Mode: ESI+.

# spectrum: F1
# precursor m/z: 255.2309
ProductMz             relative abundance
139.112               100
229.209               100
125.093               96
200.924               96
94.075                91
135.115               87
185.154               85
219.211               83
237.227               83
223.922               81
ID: Best ion formula, uncertain: C16H31O2+. Some main peaks are unassigned, so the spectrum may be mixed. Elutes at 1.9 min.

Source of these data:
Organism: Homo sapiens
Acquired on: maXis
Preparation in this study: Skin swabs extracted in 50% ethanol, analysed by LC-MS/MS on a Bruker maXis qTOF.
Material: facial skin swab
Time: day 2
Study: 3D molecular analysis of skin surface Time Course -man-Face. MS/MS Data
